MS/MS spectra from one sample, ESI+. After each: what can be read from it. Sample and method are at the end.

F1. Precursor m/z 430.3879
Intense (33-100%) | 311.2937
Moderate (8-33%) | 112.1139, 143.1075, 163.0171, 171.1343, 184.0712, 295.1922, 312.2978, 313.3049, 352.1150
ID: Ion formula probably C25H52NO4+. A better scan would help confirm this. Much of the strong signal is not assigned to this ion. RT = 7.8 min

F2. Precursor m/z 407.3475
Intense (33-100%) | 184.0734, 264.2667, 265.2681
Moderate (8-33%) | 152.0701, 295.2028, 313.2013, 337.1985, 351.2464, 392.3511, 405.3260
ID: Unassigned. RT = 7.8 min

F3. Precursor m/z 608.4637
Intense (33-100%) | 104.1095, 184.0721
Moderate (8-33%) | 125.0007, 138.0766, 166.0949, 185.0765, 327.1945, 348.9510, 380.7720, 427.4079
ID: A weak lead: LPC 24:0, C32H66NO7P, [M+H]+. RT = 7.8 min

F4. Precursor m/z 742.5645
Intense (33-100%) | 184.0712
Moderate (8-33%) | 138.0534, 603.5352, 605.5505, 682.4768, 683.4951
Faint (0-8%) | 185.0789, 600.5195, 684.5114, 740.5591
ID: Ion formula probably C42H81NO7P+. A better scan would help confirm this. Estimated probability 0.68. RT = 8.2 min.
Assigned peaks: 683.4951 C39H72O7P+; 605.5505 C39H73O4+; 603.5352 C39H71O4+; 185.0789 C9H13O4+; 138.0534 C7H8NO2+

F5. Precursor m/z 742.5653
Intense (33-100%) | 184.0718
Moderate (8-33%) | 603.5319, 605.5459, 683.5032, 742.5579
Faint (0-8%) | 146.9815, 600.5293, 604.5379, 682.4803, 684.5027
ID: A weak lead: PC O-34:3, C42H80NO7P, [M+H]+. A better scan would help confirm this. Estimated probability 0.63. RT = 8.4 min.
Assigned peaks: 683.5032 C39H72O7P+; 605.5459 C39H73O4+; 603.5319 C39H71O4+

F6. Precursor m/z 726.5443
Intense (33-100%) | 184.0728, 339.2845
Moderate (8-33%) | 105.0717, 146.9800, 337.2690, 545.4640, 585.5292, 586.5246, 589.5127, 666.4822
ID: Ion formula probably C41H77NO7P+. A better scan would help confirm this. RT = 8.5 min

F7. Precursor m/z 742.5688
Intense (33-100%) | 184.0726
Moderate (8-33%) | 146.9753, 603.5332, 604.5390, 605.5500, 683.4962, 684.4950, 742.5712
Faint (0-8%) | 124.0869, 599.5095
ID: Likely the lipid PC O-34:3 (C42H80NO7P, [M+H]+). A better scan would help confirm this. Estimated probability 0.73. RT = 9.0 min.
Assigned peaks: 742.5712 C42H81NO7P+ precursor; 684.4950 C38H71NO7P+; 683.4962 C39H72O7P+; 605.5500 C39H73O4+; 603.5332 C39H71O4+

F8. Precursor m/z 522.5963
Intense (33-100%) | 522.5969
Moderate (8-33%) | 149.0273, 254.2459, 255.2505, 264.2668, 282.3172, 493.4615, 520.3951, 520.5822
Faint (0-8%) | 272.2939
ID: Ion formula probably C36H76N+. RT = 9.4 min

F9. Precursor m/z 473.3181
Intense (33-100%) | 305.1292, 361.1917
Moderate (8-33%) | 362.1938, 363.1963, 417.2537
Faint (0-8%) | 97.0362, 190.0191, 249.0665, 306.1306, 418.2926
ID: C29H46O3P+; most likely C29H45O3P as [M+H]+. No structure assigned. Estimated probability 0.89. RT = 9.4 min.
Possible structures for C29H45O3P [M+H]+ (probability): CC(C)(C)c1ccc(OP(C)(=O)Oc2ccc(C(C)(C)C)cc2C(C)(C)C)c(C(C)(C)C)c1: 0.25; bis(2,4-ditert-butylphenyl) methyl phosphite, COP(Oc1ccc(C(C)(C)C)cc1C(C)(C)C)Oc1ccc(C(C)(C)C)cc1C(C)(C)C: 0.14; Cc1cc(C(C)(C)C)c(OP(O)Oc2ccc(C(C)(C)C)cc2C(C)(C)C)c(C(C)(C)C)c1: 0.11; something else: 0.50
Assigned peaks: 417.2537 C25H38O3P+; 361.1917 C21H30O3P+; 305.1292 C17H22O3P+; 249.0665 C13H14O3P+

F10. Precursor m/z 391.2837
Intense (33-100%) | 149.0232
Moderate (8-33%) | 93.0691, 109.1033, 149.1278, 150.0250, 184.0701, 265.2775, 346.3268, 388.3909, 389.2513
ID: The ion is C24H39O4+. A better scan would help confirm this. Much of the strong signal is not assigned to this ion. RT = 9.5 min

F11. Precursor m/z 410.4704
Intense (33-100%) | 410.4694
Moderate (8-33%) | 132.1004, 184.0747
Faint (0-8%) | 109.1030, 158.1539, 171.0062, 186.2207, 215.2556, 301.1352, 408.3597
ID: Small ions: 158.1539 C9H20NO+. RT = 9.5 min

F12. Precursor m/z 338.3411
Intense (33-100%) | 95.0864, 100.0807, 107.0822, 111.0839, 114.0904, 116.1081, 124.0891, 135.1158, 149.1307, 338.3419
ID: Ion formula probably C22H44NO+. A better scan would help confirm this. Much of the strong signal is not assigned to this ion. RT = 9.6 min

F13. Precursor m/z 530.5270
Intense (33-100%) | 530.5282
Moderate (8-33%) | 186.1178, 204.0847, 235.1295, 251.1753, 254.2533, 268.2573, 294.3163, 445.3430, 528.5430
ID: Ion formula probably C36H68NO+. A better scan would help confirm this. Much of the strong signal is not assigned to this ion. RT = 9.6 min

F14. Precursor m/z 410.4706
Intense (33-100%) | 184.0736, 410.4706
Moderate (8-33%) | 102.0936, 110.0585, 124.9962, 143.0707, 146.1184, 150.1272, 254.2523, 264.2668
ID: Small ions: 150.1272 C10H16N+. RT = 9.8 min

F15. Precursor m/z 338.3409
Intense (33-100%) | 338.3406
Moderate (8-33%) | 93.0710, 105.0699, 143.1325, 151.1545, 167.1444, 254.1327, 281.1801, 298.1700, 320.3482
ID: Ion formula probably C22H44NO+. A better scan would help confirm this. RT = 9.9 min

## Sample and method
Organism: Homo sapiens
MS platform: maXis
Study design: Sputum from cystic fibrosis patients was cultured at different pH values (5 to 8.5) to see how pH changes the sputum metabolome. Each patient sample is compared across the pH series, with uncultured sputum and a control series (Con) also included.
Material: cystic fibrosis sputum
Dose: pH 8
Clinical group: cystic fibrosis
Treatment: culture in medium at set pH
Dataset: WinCF pH Experiment Dec 2015
